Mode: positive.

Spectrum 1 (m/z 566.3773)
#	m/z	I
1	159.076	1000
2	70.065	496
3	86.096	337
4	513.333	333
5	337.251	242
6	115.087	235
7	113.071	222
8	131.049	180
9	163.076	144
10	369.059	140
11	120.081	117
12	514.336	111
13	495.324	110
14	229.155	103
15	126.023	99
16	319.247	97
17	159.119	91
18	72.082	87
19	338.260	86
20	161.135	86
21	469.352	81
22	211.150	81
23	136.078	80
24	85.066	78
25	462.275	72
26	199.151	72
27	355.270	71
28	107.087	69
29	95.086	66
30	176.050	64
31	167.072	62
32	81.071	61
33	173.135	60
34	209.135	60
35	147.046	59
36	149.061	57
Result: Likely formula C30H51N3O7 ([M+H]+, ion C30H52N3O7+). Likely class: Steroids and steroid derivatives. RT 3.4 min.
Peak formulas, by exact mass: 70.065 C4H8N+; 72.082 C4H10N+; 81.071 C6H9+; 85.066 C5H9O+; 86.096 C5H12N+; 95.086 C7H11+; 107.087 C8H11+; 113.071 C5H9N2O+; 115.087 C5H11N2O+; 120.081 C8H10N+; 131.049 C9H7O+; 159.076 C6H11N2O3+; 163.076 C10H11O2+; 229.155 C11H21N2O3+; 319.247 C17H35O5+; 469.352 C27H49O6+; 495.324 C30H43N2O4+; 513.333 C30H45N2O5+
Candidates for C30H51N3O7 [M+H]+, with the chance of each: Citrulline-gMCA, CC(CCC(=O)NC(CCCNC(N)=O)C(=O)O)C1CCC2C3C(O)C(O)C4CC(O)CCC4(C)C3CCC12C (in silico), p=15%; not listed, p=85%

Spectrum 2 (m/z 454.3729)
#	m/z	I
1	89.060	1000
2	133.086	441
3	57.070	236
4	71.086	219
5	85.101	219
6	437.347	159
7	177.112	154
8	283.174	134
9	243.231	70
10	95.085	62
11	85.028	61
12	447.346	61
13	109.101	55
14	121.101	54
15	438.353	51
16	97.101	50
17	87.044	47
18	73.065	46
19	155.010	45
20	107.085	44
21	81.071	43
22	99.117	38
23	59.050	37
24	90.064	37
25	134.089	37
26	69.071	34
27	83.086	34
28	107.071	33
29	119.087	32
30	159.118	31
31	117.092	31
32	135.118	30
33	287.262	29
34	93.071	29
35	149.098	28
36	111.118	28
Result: [M+NH4]+ of C23H48O7; a weak lead is CCCCCCCCCCCOCCOCCOCCOCCOCCOCCO or something close to it. Likely class: Organooxygen compounds. RT 5.4 min.
Peak formulas, by exact mass: 57.070 C4H9+; 71.086 C5H11+; 73.065 C4H9O+; 81.071 C6H9+; 85.028 C4H5O2+; 85.101 C6H13+; 87.044 C4H7O2+; 89.060 C4H9O2+; 95.085 C7H11+; 97.101 C7H13+; 107.085 C8H11+; 109.101 C8H13+; 121.101 C9H13+; 133.086 C6H13O3+; 177.112 C8H17O4+; 243.231 C15H31O2+; 283.174 C12H27O7+; 437.347 C23H49O7+
Candidates for C23H48O7 [M+NH4]+, with the chance of each: CCCCCCCCCCCOCCOCCOCCOCCOCCOCCO, p=65%; not listed, p=35%

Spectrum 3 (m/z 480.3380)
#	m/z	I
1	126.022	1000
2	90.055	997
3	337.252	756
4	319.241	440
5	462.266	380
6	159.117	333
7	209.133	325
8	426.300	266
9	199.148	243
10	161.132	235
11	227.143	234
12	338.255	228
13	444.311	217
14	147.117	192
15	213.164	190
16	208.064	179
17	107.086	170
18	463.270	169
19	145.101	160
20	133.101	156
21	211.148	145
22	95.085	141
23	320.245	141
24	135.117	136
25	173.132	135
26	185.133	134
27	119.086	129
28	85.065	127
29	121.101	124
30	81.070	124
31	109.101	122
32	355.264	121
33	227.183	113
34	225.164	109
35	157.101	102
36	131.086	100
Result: Small ions: 173.132 C13H17+, 161.132 C12H17+, 159.117 C12H15+, 157.101 C12H13+, 147.117 C11H15+, 145.101 C11H13+, 135.117 C10H15+, 133.101 C10H13+, 131.086 C10H11+, 121.101 C9H13+, 119.086 C9H11+, 109.101 C8H13+, 107.086 C8H11+, 95.085 C7H11+, 90.055 C3H8NO2+, 81.070 C6H9+. No confident formula. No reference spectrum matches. RT 3.6 min.

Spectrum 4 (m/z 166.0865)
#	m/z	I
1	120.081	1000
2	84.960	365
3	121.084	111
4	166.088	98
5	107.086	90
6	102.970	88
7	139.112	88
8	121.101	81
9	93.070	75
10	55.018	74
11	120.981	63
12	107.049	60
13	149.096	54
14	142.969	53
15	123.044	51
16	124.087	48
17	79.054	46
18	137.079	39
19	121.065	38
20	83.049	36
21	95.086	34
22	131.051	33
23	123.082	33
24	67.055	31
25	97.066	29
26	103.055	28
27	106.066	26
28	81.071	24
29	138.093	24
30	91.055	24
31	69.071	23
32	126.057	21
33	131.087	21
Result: Likely Phenylalanine, NC(Cc1ccccc1)C(=O)O (C9H11NO2, [M+H]+). RT 2.6 min.
Peak formulas, by exact mass: 55.018 C3H3O+; 79.054 C6H7+ from *c1ccccc1; 93.070 C7H9+ from *Cc1ccccc1; 107.049 C7H7O+; 107.086 C8H11+; 120.081 C8H10N+ phenylalanine immonium; 123.044 C7H7O2+
Candidates for C9H11NO2 [M+H]+, with the chance of each: Phenylalanine, NC(Cc1ccccc1)C(=O)O, p=80%; not listed, p=20%

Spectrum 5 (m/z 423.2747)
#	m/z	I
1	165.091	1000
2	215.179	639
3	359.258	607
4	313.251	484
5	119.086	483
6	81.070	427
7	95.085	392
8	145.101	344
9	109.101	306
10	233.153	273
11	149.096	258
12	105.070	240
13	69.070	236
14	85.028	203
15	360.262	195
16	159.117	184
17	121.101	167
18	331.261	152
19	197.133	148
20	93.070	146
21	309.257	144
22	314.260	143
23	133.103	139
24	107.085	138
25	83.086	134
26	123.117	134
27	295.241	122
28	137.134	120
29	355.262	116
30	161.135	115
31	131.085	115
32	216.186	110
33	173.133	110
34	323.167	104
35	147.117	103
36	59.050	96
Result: Likely formula C24H38O6 ([M+H]+, ion C24H39O6+). RT 5.3 min.
Peak formulas, by exact mass: 59.050 C3H7O+; 69.070 C5H9+; 81.070 C6H9+; 83.086 C6H11+; 85.028 C4H5O2+; 93.070 C7H9+; 95.085 C7H11+; 105.070 C8H9+; 107.085 C8H11+; 109.101 C8H13+; 119.086 C9H11+; 121.101 C9H13+; 123.117 C9H15+; 131.085 C10H11+; 145.101 C11H13+; 147.117 C11H15+; 149.096 C10H13O+; 159.117 C12H15+; 165.091 C10H13O2+; 173.133 C13H17+; 197.133 C15H17+; 215.179 C16H23+; 216.186 C16H24+•; 233.153 C15H21O2+; 295.241 C22H31+; 309.257 C23H33+; 313.251 C22H33O+; 314.260 C22H34O+•; 331.261 C22H35O2+; 359.258 C23H35O3+
Candidates for C24H38O6 [M+H]+, with the chance of each: CC(CCC(=O)O)C1CCC2C(C(=O)O)C(C3(C)CCCCC3C(=O)O)CCC12C, p=21%; CC(C)(CCCCCc1cc(O)c(CCCCCC(C)(C)C(=O)O)cc1O)C(=O)O, p=5%; CC(C)(CCCCCc1ccc(CCCCCC(C)(C)C(=O)O)c(O)c1O)C(=O)O, p=5%; CC(C)(CCCCCc1cc(O)cc(CCCCCC(C)(C)C(=O)O)c1O)C(=O)O, p=5%; not listed, p=64%

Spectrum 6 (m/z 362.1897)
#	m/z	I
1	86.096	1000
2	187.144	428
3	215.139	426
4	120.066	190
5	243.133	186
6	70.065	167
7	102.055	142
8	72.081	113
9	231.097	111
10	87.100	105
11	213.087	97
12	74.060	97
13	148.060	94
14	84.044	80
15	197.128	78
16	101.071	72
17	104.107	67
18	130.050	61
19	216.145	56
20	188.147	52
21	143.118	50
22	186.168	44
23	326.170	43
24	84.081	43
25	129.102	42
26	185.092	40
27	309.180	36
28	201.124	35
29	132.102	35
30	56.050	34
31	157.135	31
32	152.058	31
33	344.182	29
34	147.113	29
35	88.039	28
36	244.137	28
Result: [M+H]+ of C15H27N3O7; a weak lead is Leu-Thr-Glu, CC(C)CC(N)C(=O)NC(C(=O)NC(CCC(=O)O)C(=O)O)C(C)O or something close to it. Likely class: Polypeptides. RT 0.7 min.
Peak formulas, by exact mass: 70.065 C4H8N+; 72.081 C4H10N+; 74.060 C3H8NO+; 84.044 C4H6NO+; 84.081 C5H10N+; 86.096 C5H12N+; 101.071 C4H9N2O+; 102.055 C4H8NO2+; 104.107 C5H14NO+; 120.066 C4H10NO3+; 129.102 C6H13N2O+; 130.050 C5H8NO3+; 143.118 C7H15N2O+; 148.060 C5H10NO4+; 185.092 C8H13N2O3+; 187.144 C9H19N2O2+; 197.128 C10H17N2O2+; 213.087 C9H13N2O4+; 215.139 C10H19N2O3+; 231.097 C9H15N2O5+; 243.133 C11H19N2O4+; 326.170 C15H24N3O5+
Candidates for C15H27N3O7 [M+H]+, with the chance of each: Leu-Glu-Thr, CC(C)CC(N)C(=O)NC(CCC(=O)O)C(=O)NC(C(=O)O)C(C)O, p=9%; Ile-Glu-Thr, CCC(C)C(N)C(=O)NC(CCC(=O)O)C(=O)NC(C(=O)O)C(C)O, p=5%; Leu-Thr-Glu, CC(C)CC(N)C(=O)NC(C(=O)NC(CCC(=O)O)C(=O)O)C(C)O, p=4%; not listed, p=82%

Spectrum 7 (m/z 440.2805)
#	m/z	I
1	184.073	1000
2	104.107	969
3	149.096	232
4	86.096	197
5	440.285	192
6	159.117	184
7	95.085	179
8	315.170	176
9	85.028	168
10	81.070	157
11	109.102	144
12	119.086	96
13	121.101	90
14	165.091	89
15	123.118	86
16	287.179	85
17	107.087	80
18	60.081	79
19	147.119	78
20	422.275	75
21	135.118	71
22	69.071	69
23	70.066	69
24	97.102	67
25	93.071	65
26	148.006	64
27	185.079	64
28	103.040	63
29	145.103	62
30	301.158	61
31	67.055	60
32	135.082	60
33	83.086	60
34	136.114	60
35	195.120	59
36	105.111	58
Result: Likely formula C20H42NO7P ([M+H]+, ion C20H43NO7P+). RT 4.5 min.
Peak formulas, by exact mass: 60.081 C3H10N+; 67.055 C5H7+; 69.071 C5H9+; 70.066 C4H8N+; 81.070 C6H9+; 83.086 C6H11+; 85.028 C4H5O2+; 86.096 C5H12N+; 93.071 C7H9+; 95.085 C7H11+; 97.102 C7H13+; 103.040 C4H7O3+; 104.107 C5H14NO+; 119.086 C9H11+; 121.101 C9H13+; 149.096 C10H13O+; 159.117 C12H15+; 165.091 C10H13O2+; 184.073 C5H15NO4P+

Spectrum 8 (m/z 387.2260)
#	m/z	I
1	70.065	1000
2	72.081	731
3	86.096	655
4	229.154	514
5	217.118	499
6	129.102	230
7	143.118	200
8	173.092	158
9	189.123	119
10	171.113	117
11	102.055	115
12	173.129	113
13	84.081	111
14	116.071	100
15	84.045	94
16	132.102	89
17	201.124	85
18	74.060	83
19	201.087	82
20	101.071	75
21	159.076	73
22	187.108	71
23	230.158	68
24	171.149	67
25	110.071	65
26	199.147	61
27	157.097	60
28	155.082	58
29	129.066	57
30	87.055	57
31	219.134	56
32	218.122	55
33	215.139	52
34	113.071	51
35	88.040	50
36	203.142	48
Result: Small ions: 116.071 C5H10NO2+, 113.071 C5H9N2O+, 102.055 C4H8NO2+, 101.071 C4H9N2O+, 87.055 C3H7N2O+, 86.096 C5H12N+, 84.081 C5H10N+, 84.045 C4H6NO+, 74.060 C3H8NO+, 72.081 C4H10N+, 70.065 C4H8N+. Possible markers: 86.096 (leucine or isoleucine immonium), 70.065 (proline immonium). Candidate ion formulas, none certain: C22H31N2O4+ (100% of fragment height). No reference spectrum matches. RT 1.5 min.

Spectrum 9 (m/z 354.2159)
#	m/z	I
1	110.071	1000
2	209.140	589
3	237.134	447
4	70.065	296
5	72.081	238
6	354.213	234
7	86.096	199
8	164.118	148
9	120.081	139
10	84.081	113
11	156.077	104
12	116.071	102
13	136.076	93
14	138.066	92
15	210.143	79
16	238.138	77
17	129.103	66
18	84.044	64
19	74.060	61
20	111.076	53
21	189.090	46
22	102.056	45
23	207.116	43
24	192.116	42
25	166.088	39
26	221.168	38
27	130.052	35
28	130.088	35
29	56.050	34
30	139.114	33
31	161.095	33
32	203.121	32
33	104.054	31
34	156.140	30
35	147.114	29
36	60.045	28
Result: Likely formula C16H27N5O4 ([M+H]+, ion C16H28N5O4+). Likely class: Polypeptides. RT 1.6 min.
Peak formulas, by exact mass: 70.065 C4H8N+; 72.081 C4H10N+; 74.060 C3H8NO+; 84.044 C4H6NO+; 84.081 C5H10N+; 86.096 C5H12N+; 102.056 C4H8NO2+; 110.071 C5H8N3+; 116.071 C5H10NO2+; 120.081 C8H10N+; 129.103 C6H13N2O+; 136.076 C8H10NO+; 138.066 C6H8N3O+; 156.077 C6H10N3O2+; 164.118 C9H14N3+; 209.140 C10H17N4O+; 237.134 C11H17N4O2+; 354.213 precursor
Candidates for C16H27N5O4 [M+H]+, with the chance of each: CC(C)C(NC(=O)C(NC(=O)C(N)Cc1cnc[nH]1)C(C)C)C(=O)O, p=30%; not listed, p=70%

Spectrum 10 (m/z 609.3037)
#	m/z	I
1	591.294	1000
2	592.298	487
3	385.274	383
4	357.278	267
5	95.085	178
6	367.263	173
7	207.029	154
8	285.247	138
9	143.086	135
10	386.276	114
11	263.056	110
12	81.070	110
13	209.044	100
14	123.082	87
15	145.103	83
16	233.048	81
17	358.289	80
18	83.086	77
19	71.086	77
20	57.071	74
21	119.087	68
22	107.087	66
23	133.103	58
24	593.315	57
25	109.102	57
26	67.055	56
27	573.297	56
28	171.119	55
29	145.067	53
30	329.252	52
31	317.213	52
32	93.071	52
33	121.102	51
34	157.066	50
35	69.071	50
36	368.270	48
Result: Precursor loses H2O to 591.294. Small ions: 143.086 C11H11+, 109.102 C8H13+, 107.087 C8H11+, 95.085 C7H11+, 93.071 C7H9+, 83.086 C6H11+, 81.070 C6H9+, 71.086 C5H11+, 67.055 C5H7+, 57.071 C4H9+. Candidate ion formulas, none certain: C30H45N2O11+ (93% of fragment height). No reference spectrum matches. RT 5.3 min.

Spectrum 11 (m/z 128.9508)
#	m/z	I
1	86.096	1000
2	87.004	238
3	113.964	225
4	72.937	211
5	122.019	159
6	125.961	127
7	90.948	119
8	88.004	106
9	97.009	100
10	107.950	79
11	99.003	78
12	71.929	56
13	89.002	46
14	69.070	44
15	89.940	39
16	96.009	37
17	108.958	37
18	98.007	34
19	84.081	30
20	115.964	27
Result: Probably not a sample metabolite as such: iron adduct ion, FeC2H3NO2+. RT 8.2 min.

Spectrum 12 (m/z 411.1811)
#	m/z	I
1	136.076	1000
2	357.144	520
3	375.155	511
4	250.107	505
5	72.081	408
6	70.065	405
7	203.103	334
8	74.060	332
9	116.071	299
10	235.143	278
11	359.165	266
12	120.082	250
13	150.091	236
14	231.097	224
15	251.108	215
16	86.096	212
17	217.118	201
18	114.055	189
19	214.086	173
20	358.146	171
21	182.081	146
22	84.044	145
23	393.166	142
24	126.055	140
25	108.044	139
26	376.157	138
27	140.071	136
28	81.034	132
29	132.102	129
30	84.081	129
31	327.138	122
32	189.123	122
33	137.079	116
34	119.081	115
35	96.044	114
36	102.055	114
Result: Small ions: 116.071 C5H10NO2+, 114.055 C5H8NO2+, 102.055 C4H8NO2+, 86.096 C5H12N+, 84.081 C5H10N+, 84.044 C4H6NO+, 74.060 C3H8NO+, 72.081 C4H10N+, 70.065 C4H8N+. Possible markers: 86.096 (leucine or isoleucine immonium), 70.065 (proline immonium). No confident formula. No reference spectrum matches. RT 0.7 min.

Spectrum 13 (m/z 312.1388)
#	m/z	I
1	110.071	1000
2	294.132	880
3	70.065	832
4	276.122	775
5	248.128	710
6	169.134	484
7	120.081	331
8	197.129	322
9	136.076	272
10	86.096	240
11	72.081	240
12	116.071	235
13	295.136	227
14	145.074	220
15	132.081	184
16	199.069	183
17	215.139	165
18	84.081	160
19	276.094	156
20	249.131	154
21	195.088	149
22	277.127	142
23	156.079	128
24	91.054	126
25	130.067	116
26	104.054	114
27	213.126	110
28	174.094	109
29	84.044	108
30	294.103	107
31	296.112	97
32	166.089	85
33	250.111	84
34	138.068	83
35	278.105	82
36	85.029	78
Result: Small ions: 132.081 C9H10N+, 120.081 C8H10N+, 116.071 C5H10NO2+, 91.054 C7H7+, 86.096 C5H12N+, 85.029 C4H5O2+, 84.081 C5H10N+, 84.044 C4H6NO+, 72.081 C4H10N+, 70.065 C4H8N+. Possible markers: 120.081 (phenylalanine immonium), 86.096 (leucine or isoleucine immonium), 84.081 (lysine or pipecolate immonium). No confident formula. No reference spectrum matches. RT 0.9 min.

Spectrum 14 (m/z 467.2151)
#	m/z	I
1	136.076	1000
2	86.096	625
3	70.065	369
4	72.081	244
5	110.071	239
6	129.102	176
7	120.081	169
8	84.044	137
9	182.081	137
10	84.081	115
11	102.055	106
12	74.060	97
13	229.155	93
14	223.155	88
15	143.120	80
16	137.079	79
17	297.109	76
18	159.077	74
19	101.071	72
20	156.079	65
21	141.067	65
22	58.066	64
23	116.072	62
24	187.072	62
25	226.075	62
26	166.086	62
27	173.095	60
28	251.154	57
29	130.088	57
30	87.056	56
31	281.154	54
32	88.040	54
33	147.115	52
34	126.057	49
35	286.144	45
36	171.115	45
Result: Small ions: 120.081 C8H10N+, 102.055 C4H8NO2+, 101.071 C4H9N2O+, 88.040 C3H6NO2+, 87.056 C3H7N2O+, 86.096 C5H12N+, 84.081 C5H10N+, 84.044 C4H6NO+, 74.060 C3H8NO+, 72.081 C4H10N+, 70.065 C4H8N+, 58.066 C3H8N+. Possible markers: 120.081 (phenylalanine immonium), 86.096 (leucine or isoleucine immonium), 70.065 (proline immonium). No confident formula. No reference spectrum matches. RT 1.7 min.

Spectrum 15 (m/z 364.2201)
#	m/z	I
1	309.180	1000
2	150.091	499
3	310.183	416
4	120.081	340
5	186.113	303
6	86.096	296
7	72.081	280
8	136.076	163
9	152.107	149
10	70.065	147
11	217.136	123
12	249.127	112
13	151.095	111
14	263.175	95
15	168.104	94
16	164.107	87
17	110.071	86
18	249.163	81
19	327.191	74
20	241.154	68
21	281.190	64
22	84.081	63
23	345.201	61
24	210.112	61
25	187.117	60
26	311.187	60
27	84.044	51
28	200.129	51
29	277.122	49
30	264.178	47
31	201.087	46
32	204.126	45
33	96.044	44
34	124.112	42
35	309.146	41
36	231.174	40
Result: Small ions: 120.081 C8H10N+, 86.096 C5H12N+, 84.081 C5H10N+, 84.044 C4H6NO+, 72.081 C4H10N+, 70.065 C4H8N+. Possible markers: 120.081 (phenylalanine immonium), 86.096 (leucine or isoleucine immonium). No confident formula. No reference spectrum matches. RT 1.4 min.

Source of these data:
Species: Mus musculus
MS platform: Q-Exactive
Preparation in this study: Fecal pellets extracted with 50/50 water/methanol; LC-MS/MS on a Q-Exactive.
Time: collection 12
Genotype: LDLR knockout
Cage: 3
Treatment: room air control
Extract: 50/50 water/methanol
Dose: 8 weeks
Medium: high-fat diet
Material: feces
Latitude and longitude as deposited: 32.84 N, 117.26 W
Setting: On counter
Project: Mouse Fecal Metabolites
Repository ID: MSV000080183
